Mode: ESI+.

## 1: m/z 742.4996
86.0965; 8 (C5H12N+) / 95.0853; 1 / 146.9820; 4 (C2H5NaO4P+) / 162.9559; 5 / 559.4323; 14 (C33H60NaO5+) / 601.5210; 1 / 683.4156; 26 / 684.4188; 2 / 742.4893; 100
ID: Tentative composition C38H74NNaO9P+. Class: Glycerophospholipids. Confidence 0.89.

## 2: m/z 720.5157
86.0964; 8 (C5H12N+) / 124.9998; 4 / 184.0734; 100 (C5H15NO4P+) / 579.5273; 7 / 702.5063; 31 (C38H73NO8P+) / 703.5110; 3 / 720.5195; 41 (C38H75NO9P+ (precursor))
ID: A weak lead: PC 30:1;O, C38H75NO9P, [M]+. Confidence 0.84.

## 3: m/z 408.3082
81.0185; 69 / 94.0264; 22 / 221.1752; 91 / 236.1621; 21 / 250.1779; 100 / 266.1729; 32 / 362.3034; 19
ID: Mass differences fit CH2O2 to 362.3034. Formula candidates: C22H43NNaO4+, score 0.12.

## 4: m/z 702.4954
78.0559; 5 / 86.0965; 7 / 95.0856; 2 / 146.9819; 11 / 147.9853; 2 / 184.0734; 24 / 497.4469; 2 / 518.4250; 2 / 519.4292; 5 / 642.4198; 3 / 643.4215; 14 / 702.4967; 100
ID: Tentative composition C36H72NNaO8P+. What was isolated is the M+2 isotope of that ion. Confidence 0.73.

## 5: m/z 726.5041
81.0700; 1 (C6H9+) / 83.0856; 1 (C6H11+) / 85.1010; 1 (C6H13+) / 86.0965; 7 (C5H12N+) / 95.0855; 2 (C7H11+) / 97.1011; 1 / 109.1011; 1 (C8H13+) / 121.1010; 1 (C9H13+) / 146.9819; 15 (C2H5NaO4P+) / 183.1740; 1 / 521.4565; 3 (C33H61O4+) / 543.4383; 8 (C33H60NaO4+) / 667.4310; 17 (C35H65NaO8P+) / 668.4422; 1 / 726.5042; 100 (C38H74NNaO8P+ (precursor))
ID: Probably PC 30:1, C38H74NO8P, as [M+Na]+. Confidence 0.88.

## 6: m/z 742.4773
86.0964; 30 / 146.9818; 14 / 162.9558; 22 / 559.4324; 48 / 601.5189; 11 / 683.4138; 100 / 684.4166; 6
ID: Tentative composition C38H74KNO8P+. Another ion of the same compound would help confirm this.

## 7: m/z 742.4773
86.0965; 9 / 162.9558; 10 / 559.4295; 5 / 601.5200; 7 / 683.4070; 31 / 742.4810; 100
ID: Tentative composition C38H74KNO8P+. Another ion of the same compound would help confirm this.

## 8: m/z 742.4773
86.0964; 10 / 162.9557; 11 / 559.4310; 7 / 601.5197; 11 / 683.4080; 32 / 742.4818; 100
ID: Tentative composition C38H74KNO8P+. Another ion of the same compound would help confirm this.

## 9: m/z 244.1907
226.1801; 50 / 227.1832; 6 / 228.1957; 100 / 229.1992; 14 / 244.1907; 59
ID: Composition C13H26NO3+; not identified further.

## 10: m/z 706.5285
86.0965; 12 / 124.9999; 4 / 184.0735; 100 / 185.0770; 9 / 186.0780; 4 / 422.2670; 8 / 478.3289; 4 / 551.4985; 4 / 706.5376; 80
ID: Probably PC 30:1, C38H74NO8P, as [M+H]+. What was isolated is the M+2 isotope of that ion. Confidence 0.75.

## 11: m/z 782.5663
86.0965; 32 (C5H12N+) / 95.0855; 8 (C7H11+) / 146.9819; 28 (C2H5NaO4P+) / 577.5187; 7 (C37H69O4+) / 599.5013; 29 (C37H68NaO4+) / 723.4932; 56 (C39H73NaO8P+) / 782.5663; 100 (C42H82NNaO8P+ (precursor))
ID: Tentative composition C42H82NNaO8P+. Class: Glycerophospholipids. Confidence 0.85.

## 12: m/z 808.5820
86.0965; 30 (C5H12N+) / 146.9819; 26 (C2H5NaO4P+) / 625.5168; 34 / 749.5086; 58 (C41H75NaO8P+) / 808.5818; 100 (C44H84NNaO8P+ (precursor))
ID: Probably PC 36:2, C44H84NO8P, as [M+Na]+. Confidence 0.86.

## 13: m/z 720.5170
86.0964; 7 (C5H12N+) / 124.9998; 3 / 184.0734; 100 (C5H15NO4P+) / 702.5063; 39 (C38H73NO8P+) / 703.5067; 3 / 720.5168; 51 (C38H75NO9P+ (precursor))
ID: Composition C38H75NO9P+; not identified further. Class: Glycerophospholipids. This scan alone may not settle the call. Confidence 0.94.

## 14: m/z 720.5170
86.0964; 8 (C5H12N+) / 124.9999; 4 / 184.0735; 100 (C5H15NO4P+) / 702.5067; 32 (C38H73NO8P+) / 703.5085; 3 / 720.5184; 45 (C38H75NO9P+ (precursor))
ID: Composition C38H75NO9P+; not identified further. Class: Glycerophospholipids. This scan alone may not settle the call. Confidence 0.94.

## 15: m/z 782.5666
86.0964; 7 (C5H12N+) / 86.9518; 5 / 95.0855; 2 (C7H11+) / 146.9819; 15 (C2H5NaO4P+) / 577.5186; 3 (C37H69O4+) / 599.5013; 11 (C37H68NaO4+) / 723.4931; 22 (C39H73NaO8P+) / 724.4973; 2 / 782.5668; 100 (C42H82NNaO8P+ (precursor))
ID: Tentative composition C42H82NNaO8P+. Class: Glycerophospholipids. Confidence 0.85.

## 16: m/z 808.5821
86.0964; 7 (C5H12N+) / 146.9819; 15 (C2H5NaO4P+) / 603.5353; 2 (C39H71O4+) / 625.5167; 12 / 749.5087; 22 (C41H75NaO8P+) / 808.5827; 100 (C44H84NNaO8P+ (precursor))
ID: Ion C44H84NNaO8P+, likely [M+Na]+ of C44H84NO8P; structure open. Class: Glycerophospholipids. Confidence 0.71.

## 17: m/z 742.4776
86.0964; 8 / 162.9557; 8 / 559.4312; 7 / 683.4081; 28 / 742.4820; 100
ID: Tentative composition C38H74KNO8P+. Another ion of the same compound would help confirm this.

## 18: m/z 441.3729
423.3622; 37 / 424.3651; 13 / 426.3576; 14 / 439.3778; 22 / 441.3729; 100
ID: Tentative composition C30H49O2+.

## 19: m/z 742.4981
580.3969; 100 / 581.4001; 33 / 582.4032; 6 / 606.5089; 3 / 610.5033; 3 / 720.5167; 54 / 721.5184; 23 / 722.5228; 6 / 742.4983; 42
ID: Tentative composition C38H74NNaO9P+. This scan alone may not settle the call.
